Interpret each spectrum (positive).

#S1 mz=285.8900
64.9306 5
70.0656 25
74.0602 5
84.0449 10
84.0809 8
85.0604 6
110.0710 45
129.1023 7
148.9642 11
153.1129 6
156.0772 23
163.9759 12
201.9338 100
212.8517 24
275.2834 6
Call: Low-mass fragments fit 84.0809 C5H10N+, 84.0449 C4H6NO+, 70.0656 C4H8N+. Formula: undetermined. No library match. RT 14 s.

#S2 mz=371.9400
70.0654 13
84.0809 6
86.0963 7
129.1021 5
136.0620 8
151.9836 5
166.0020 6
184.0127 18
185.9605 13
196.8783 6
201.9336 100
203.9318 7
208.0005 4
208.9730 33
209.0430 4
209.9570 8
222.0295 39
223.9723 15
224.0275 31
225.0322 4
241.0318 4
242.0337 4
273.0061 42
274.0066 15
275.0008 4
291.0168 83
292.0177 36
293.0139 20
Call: Low-mass fragments fit 136.0620 C5H6N5+, 129.1021 C6H13N2O+, 86.0963 C5H12N+, 84.0809 C5H10N+, 70.0654 C4H8N+. Formula: undetermined. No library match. RT 15 s.

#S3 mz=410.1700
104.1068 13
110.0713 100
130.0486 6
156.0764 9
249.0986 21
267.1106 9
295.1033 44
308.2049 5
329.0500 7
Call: Low-mass fragments fit 156.0764 C6H10N3O2+, 110.0713 C5H8N3+, 104.1068 C5H14NO+. Formula: undetermined. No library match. RT 22 s.

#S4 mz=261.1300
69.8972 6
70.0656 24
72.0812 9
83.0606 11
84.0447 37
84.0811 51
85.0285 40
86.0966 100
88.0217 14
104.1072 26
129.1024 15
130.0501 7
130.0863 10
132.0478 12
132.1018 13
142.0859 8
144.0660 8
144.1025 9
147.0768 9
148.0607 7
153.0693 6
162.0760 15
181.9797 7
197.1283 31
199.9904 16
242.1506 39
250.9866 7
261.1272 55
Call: Formula: undetermined. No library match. RT 29 s.

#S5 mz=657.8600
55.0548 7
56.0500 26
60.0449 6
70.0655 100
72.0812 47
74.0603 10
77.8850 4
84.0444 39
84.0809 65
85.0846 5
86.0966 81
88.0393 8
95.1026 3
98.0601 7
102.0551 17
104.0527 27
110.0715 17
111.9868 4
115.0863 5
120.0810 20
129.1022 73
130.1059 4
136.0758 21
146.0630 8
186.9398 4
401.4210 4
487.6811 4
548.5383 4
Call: Low-mass fragments fit 136.0758 C8H10NO+, 129.1022 C6H13N2O+, 120.0810 C8H10N+, 115.0863 C5H11N2O+, 110.0715 C5H8N3+, 102.0551 C4H8NO2+, 98.0601 C5H8NO+, 88.0393 C3H6NO2+, 86.0966 C5H12N+, 84.0809 C5H10N+, 84.0444 C4H6NO+, 74.0603 C3H8NO+, 72.0812 C4H10N+, 70.0655 C4H8N+, 60.0449 C2H6NO+, 56.0500 C3H6N+, 55.0548 C4H7+. Formula: undetermined. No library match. RT 222 s.

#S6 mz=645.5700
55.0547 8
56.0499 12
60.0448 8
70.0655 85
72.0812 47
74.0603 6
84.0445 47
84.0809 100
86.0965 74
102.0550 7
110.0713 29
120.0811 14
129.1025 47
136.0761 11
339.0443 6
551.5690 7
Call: Low-mass fragments fit 136.0761 C8H10NO+, 129.1025 C6H13N2O+, 120.0811 C8H10N+, 110.0713 C5H8N3+, 102.0550 C4H8NO2+, 86.0965 C5H12N+, 84.0809 C5H10N+, 84.0445 C4H6NO+, 74.0603 C3H8NO+, 72.0812 C4H10N+, 70.0655 C4H8N+, 60.0448 C2H6NO+, 56.0499 C3H6N+, 55.0547 C4H7+. Formula: undetermined. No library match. RT 222 s.

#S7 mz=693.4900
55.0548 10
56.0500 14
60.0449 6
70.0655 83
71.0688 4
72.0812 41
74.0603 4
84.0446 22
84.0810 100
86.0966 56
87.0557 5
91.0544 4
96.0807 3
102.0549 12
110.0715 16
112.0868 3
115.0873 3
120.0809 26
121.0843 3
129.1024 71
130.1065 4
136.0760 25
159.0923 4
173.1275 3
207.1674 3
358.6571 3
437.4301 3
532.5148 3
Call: Low-mass fragments fit 136.0760 C8H10NO+, 129.1024 C6H13N2O+, 120.0809 C8H10N+, 110.0715 C5H8N3+, 102.0549 C4H8NO2+, 86.0966 C5H12N+, 84.0810 C5H10N+, 84.0446 C4H6NO+, 72.0812 C4H10N+, 70.0655 C4H8N+, 60.0449 C2H6NO+, 56.0500 C3H6N+, 55.0548 C4H7+. Formula candidates: C35H69N2O11+ (score 0.13, explains 91%). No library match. RT 228 s.

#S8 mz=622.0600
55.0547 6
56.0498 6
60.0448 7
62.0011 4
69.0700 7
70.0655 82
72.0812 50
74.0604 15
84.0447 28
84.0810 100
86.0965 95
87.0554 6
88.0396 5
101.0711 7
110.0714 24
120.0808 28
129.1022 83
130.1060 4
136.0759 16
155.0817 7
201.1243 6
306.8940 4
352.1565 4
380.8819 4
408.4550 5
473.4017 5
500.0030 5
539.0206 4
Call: Low-mass fragments fit 155.0817 C7H11N2O2+, 136.0759 C8H10NO+, 129.1022 C6H13N2O+, 120.0808 C8H10N+, 110.0714 C5H8N3+, 101.0711 C4H9N2O+, 88.0396 C3H6NO2+, 87.0554 C3H7N2O+, 86.0965 C5H12N+, 84.0810 C5H10N+, 84.0447 C4H6NO+, 74.0604 C3H8NO+, 72.0812 C4H10N+, 70.0655 C4H8N+, 69.0700 C5H9+, 60.0448 C2H6NO+, 56.0498 C3H6N+, 55.0547 C4H7+. Formula: undetermined. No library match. RT 229 s.

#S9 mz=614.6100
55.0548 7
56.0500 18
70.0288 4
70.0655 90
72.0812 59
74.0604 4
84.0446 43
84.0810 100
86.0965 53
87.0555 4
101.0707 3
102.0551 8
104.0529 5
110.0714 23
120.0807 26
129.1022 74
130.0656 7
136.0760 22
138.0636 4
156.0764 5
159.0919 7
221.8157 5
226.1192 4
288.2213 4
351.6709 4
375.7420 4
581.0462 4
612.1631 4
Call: Low-mass fragments fit 159.0919 C10H11N2+, 136.0760 C8H10NO+, 130.0656 C9H8N+, 129.1022 C6H13N2O+, 120.0807 C8H10N+, 110.0714 C5H8N3+, 102.0551 C4H8NO2+, 86.0965 C5H12N+, 84.0810 C5H10N+, 84.0446 C4H6NO+, 72.0812 C4H10N+, 70.0655 C4H8N+, 56.0500 C3H6N+, 55.0548 C4H7+. Formula: undetermined. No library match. RT 236 s.

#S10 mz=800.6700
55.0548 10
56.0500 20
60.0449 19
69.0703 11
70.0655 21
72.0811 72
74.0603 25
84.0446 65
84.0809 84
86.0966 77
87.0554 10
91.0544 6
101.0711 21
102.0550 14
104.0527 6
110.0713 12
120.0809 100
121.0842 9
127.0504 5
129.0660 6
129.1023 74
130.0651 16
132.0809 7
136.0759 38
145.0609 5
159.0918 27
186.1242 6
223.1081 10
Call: Low-mass fragments fit 159.0918 C10H11N2+, 136.0759 C8H10NO+, 132.0809 C9H10N+, 130.0651 C9H8N+, 129.1023 C6H13N2O+, 129.0660 C5H9N2O2+, 120.0809 C8H10N+, 110.0713 C5H8N3+, 102.0550 C4H8NO2+, 101.0711 C4H9N2O+, 91.0544 C7H7+, 87.0554 C3H7N2O+, 86.0966 C5H12N+, 84.0809 C5H10N+, 84.0446 C4H6NO+, 74.0603 C3H8NO+, 72.0811 C4H10N+, 70.0655 C4H8N+, 69.0703 C5H9+, 60.0449 C2H6NO+, 56.0500 C3H6N+, 55.0548 C4H7+. Formula: undetermined. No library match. RT 238 s.

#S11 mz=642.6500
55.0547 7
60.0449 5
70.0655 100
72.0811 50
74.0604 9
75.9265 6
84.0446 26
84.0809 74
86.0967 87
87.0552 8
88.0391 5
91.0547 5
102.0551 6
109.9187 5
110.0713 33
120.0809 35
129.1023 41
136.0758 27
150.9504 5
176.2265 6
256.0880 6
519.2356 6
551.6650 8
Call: Low-mass fragments fit 136.0758 C8H10NO+, 129.1023 C6H13N2O+, 120.0809 C8H10N+, 110.0713 C5H8N3+, 102.0551 C4H8NO2+, 91.0547 C7H7+, 88.0391 C3H6NO2+, 87.0552 C3H7N2O+, 86.0967 C5H12N+, 84.0809 C5H10N+, 84.0446 C4H6NO+, 74.0604 C3H8NO+, 72.0811 C4H10N+, 70.0655 C4H8N+, 60.0449 C2H6NO+, 55.0547 C4H7+. Formula candidates: C39H84N3O3+ (score 0.10, explains 87%). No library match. RT 240 s.

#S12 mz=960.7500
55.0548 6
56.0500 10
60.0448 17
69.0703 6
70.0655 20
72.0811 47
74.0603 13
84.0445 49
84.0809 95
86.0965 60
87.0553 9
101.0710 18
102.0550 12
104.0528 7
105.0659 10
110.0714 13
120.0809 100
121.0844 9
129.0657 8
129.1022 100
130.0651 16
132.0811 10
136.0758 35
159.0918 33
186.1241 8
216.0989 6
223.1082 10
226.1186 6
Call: Low-mass fragments fit 159.0918 C10H11N2+, 136.0758 C8H10NO+, 132.0811 C9H10N+, 130.0651 C9H8N+, 129.1022 C6H13N2O+, 129.0657 C5H9N2O2+, 120.0809 C8H10N+, 110.0714 C5H8N3+, 105.0659 C3H9N2O2+, 102.0550 C4H8NO2+, 101.0710 C4H9N2O+, 87.0553 C3H7N2O+, 86.0965 C5H12N+, 84.0809 C5H10N+, 84.0445 C4H6NO+, 74.0603 C3H8NO+, 72.0811 C4H10N+, 70.0655 C4H8N+, 69.0703 C5H9+, 60.0448 C2H6NO+, 56.0500 C3H6N+, 55.0548 C4H7+. Formula: undetermined. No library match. RT 242 s.

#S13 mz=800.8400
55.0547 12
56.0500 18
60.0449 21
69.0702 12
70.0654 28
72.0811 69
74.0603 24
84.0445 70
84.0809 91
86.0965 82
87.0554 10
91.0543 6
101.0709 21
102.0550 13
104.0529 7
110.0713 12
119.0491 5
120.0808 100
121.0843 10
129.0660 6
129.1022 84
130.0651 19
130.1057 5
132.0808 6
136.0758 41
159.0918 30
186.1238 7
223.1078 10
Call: Low-mass fragments fit 159.0918 C10H11N2+, 136.0758 C8H10NO+, 132.0808 C9H10N+, 130.0651 C9H8N+, 129.1022 C6H13N2O+, 129.0660 C5H9N2O2+, 120.0808 C8H10N+, 110.0713 C5H8N3+, 102.0550 C4H8NO2+, 101.0709 C4H9N2O+, 91.0543 C7H7+, 87.0554 C3H7N2O+, 86.0965 C5H12N+, 84.0809 C5H10N+, 84.0445 C4H6NO+, 74.0603 C3H8NO+, 72.0811 C4H10N+, 70.0654 C4H8N+, 69.0702 C5H9+, 60.0449 C2H6NO+, 56.0500 C3H6N+, 55.0547 C4H7+. Formula: undetermined. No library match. RT 243 s.

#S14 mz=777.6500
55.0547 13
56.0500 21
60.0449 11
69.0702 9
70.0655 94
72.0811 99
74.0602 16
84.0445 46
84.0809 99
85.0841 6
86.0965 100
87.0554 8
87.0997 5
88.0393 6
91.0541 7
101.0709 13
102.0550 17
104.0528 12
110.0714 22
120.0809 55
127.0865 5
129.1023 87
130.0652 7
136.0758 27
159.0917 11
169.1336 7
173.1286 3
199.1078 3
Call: Low-mass fragments fit 169.1336 C9H17N2O+, 159.0917 C10H11N2+, 136.0758 C8H10NO+, 130.0652 C9H8N+, 129.1023 C6H13N2O+, 120.0809 C8H10N+, 110.0714 C5H8N3+, 102.0550 C4H8NO2+, 101.0709 C4H9N2O+, 91.0541 C7H7+, 88.0393 C3H6NO2+, 87.0554 C3H7N2O+, 86.0965 C5H12N+, 84.0809 C5H10N+, 84.0445 C4H6NO+, 74.0602 C3H8NO+, 72.0811 C4H10N+, 70.0655 C4H8N+, 69.0702 C5H9+, 60.0449 C2H6NO+, 56.0500 C3H6N+, 55.0547 C4H7+. Formula: undetermined. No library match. RT 247 s.

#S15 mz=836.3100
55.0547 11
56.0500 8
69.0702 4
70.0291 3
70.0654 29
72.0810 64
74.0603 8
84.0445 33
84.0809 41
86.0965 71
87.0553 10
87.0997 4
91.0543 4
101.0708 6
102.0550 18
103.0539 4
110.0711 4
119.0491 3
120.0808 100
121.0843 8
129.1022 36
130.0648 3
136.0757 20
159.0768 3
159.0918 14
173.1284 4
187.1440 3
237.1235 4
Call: Low-mass fragments fit 159.0918 C10H11N2+, 136.0757 C8H10NO+, 129.1022 C6H13N2O+, 120.0808 C8H10N+, 102.0550 C4H8NO2+, 101.0708 C4H9N2O+, 87.0553 C3H7N2O+, 86.0965 C5H12N+, 84.0809 C5H10N+, 84.0445 C4H6NO+, 74.0603 C3H8NO+, 72.0810 C4H10N+, 70.0654 C4H8N+, 56.0500 C3H6N+, 55.0547 C4H7+. Formula: undetermined. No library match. RT 258 s.

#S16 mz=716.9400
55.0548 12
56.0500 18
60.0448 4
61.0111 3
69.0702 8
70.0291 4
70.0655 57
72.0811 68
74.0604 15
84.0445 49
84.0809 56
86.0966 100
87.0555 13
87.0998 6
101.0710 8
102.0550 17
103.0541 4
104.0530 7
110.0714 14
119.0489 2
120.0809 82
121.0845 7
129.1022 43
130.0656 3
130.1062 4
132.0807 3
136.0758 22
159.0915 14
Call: Low-mass fragments fit 159.0915 C10H11N2+, 136.0758 C8H10NO+, 129.1022 C6H13N2O+, 120.0809 C8H10N+, 110.0714 C5H8N3+, 102.0550 C4H8NO2+, 101.0710 C4H9N2O+, 87.0555 C3H7N2O+, 86.0966 C5H12N+, 84.0809 C5H10N+, 84.0445 C4H6NO+, 74.0604 C3H8NO+, 72.0811 C4H10N+, 70.0655 C4H8N+, 69.0702 C5H9+, 56.0500 C3H6N+, 55.0548 C4H7+. Formula: undetermined. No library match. RT 265 s.

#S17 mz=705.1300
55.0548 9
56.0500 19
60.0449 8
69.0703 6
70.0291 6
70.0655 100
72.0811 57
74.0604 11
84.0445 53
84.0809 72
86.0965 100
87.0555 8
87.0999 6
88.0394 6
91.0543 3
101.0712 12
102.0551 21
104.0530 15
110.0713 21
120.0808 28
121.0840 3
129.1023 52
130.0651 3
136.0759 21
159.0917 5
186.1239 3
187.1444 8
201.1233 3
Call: Low-mass fragments fit 159.0917 C10H11N2+, 136.0759 C8H10NO+, 129.1023 C6H13N2O+, 120.0808 C8H10N+, 110.0713 C5H8N3+, 102.0551 C4H8NO2+, 101.0712 C4H9N2O+, 88.0394 C3H6NO2+, 87.0555 C3H7N2O+, 86.0965 C5H12N+, 84.0809 C5H10N+, 84.0445 C4H6NO+, 74.0604 C3H8NO+, 72.0811 C4H10N+, 70.0655 C4H8N+, 70.0291 C3H4NO+, 69.0703 C5H9+, 60.0449 C2H6NO+, 56.0500 C3H6N+, 55.0548 C4H7+. Formula: undetermined. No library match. RT 266 s.

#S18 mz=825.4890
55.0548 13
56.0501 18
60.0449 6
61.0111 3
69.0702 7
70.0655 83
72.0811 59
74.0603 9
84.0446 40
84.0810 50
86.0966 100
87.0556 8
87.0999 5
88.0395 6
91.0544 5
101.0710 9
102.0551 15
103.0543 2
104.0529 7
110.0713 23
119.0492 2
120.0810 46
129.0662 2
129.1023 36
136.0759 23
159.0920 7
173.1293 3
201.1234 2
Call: Low-mass fragments fit 159.0920 C10H11N2+, 136.0759 C8H10NO+, 129.1023 C6H13N2O+, 120.0810 C8H10N+, 110.0713 C5H8N3+, 102.0551 C4H8NO2+, 101.0710 C4H9N2O+, 91.0544 C7H7+, 88.0395 C3H6NO2+, 87.0556 C3H7N2O+, 86.0966 C5H12N+, 84.0810 C5H10N+, 84.0446 C4H6NO+, 74.0603 C3H8NO+, 72.0811 C4H10N+, 70.0655 C4H8N+, 69.0702 C5H9+, 60.0449 C2H6NO+, 56.0501 C3H6N+, 55.0548 C4H7+. Formula: undetermined. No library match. RT 305 s.

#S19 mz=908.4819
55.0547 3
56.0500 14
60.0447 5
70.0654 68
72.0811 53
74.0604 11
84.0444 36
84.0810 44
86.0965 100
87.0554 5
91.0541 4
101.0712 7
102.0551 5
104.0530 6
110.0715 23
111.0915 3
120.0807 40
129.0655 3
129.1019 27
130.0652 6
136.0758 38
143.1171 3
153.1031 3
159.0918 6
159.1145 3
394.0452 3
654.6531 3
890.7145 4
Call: Low-mass fragments fit 159.0918 C10H11N2+, 136.0758 C8H10NO+, 130.0652 C9H8N+, 120.0807 C8H10N+, 110.0715 C5H8N3+, 102.0551 C4H8NO2+, 101.0712 C4H9N2O+, 87.0554 C3H7N2O+, 86.0965 C5H12N+, 84.0810 C5H10N+, 84.0444 C4H6NO+, 74.0604 C3H8NO+, 72.0811 C4H10N+, 70.0654 C4H8N+, 60.0447 C2H6NO+, 56.0500 C3H6N+. Formula: undetermined. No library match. RT 342 s.

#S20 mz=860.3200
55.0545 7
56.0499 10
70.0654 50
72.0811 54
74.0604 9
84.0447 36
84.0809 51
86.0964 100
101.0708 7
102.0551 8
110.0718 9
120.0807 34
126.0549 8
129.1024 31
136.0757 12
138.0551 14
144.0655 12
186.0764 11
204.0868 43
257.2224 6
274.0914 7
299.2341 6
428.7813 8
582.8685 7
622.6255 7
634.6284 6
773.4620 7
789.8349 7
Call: Low-mass fragments fit 144.0655 C6H10NO3+, 138.0551 C7H8NO2+, 136.0757 C8H10NO+, 129.1024 C6H13N2O+, 126.0549 C6H8NO2+, 120.0807 C8H10N+, 102.0551 C4H8NO2+, 101.0708 C4H9N2O+, 86.0964 C5H12N+, 84.0809 C5H10N+, 84.0447 C4H6NO+, 74.0604 C3H8NO+, 72.0811 C4H10N+, 70.0654 C4H8N+, 56.0499 C3H6N+, 55.0545 C4H7+. Formula: undetermined. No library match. RT 376 s.

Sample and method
Organism or sample type: Mus musculus
Mass spectrometer: Q Exactive
Preparation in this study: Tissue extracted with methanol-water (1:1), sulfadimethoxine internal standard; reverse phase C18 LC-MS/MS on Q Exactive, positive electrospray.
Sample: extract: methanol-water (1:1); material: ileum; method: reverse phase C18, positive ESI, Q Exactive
Title: ABX 3D Mouse Plates 1-16
Repository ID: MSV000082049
